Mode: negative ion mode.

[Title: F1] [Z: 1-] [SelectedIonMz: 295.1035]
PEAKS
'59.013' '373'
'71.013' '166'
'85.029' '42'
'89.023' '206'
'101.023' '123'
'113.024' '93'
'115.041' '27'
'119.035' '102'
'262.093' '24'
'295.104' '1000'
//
Formula: undetermined. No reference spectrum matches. Retention time: 2.0 min. Collision energy 40.

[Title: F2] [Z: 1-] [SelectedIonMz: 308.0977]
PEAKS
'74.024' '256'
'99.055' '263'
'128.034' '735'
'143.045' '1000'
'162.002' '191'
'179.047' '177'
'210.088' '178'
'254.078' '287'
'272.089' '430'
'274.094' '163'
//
Losses from the precursor: C6H12O6 to 128.034. Best ion formula, uncertain: C11H18NO9-. Another ion of the same compound would help confirm this. The spectrum may be mixed. Retention time: 2.0 min. Collision energy 40.

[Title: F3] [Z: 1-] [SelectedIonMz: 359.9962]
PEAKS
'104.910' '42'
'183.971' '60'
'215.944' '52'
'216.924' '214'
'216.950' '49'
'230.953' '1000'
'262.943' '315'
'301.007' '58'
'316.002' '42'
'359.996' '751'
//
Likely inorganic or metal-containing ion. Confidence 0.80. Retention time: 2.0 min. Collision energy 40.

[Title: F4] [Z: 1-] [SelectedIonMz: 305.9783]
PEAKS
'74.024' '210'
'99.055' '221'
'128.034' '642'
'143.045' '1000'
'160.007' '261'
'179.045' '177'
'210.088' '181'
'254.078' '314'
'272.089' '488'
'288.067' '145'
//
Formula: undetermined. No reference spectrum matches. The spectrum may be mixed. Retention time: 2.0 min. Collision energy 40.

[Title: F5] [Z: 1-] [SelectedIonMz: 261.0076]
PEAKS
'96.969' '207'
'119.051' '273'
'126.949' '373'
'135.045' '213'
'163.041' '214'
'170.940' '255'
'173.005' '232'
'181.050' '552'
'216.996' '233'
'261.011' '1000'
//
Losses from the precursor: SO3 to 181.050. Formula: undetermined. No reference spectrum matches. The spectrum may be mixed. Retention time: 2.0 min. Collision energy 40.

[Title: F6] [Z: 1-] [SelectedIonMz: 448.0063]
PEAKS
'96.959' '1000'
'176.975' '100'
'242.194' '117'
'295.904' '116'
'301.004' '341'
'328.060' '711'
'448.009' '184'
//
Likely inorganic or metal-containing ion. A better scan would help confirm this. Confidence 0.78. Retention time: 2.0 min. Collision energy 40.

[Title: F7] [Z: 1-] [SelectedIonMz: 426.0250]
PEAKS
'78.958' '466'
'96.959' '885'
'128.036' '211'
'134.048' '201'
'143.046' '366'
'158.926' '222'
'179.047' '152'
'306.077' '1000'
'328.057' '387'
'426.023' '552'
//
Formula: undetermined. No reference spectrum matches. Retention time: 2.0 min. Collision energy 40.

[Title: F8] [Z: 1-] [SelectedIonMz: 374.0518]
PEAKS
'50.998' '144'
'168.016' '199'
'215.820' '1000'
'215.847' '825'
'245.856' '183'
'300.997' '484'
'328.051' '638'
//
Likely inorganic or metal-containing ion. A better scan would help confirm this. Confidence 0.78. Retention time: 2.0 min. Collision energy 40.

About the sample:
Sample origin: Triticum aestivum
MS platform: Thermo Q Exactive HF-X Orbitrap
Study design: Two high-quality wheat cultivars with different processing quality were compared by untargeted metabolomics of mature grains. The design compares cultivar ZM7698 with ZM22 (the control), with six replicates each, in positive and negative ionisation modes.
Extract: 80% methanol
Method: negative polarity, C18
Strain: Zhengmai 7698
Material: grain
Sample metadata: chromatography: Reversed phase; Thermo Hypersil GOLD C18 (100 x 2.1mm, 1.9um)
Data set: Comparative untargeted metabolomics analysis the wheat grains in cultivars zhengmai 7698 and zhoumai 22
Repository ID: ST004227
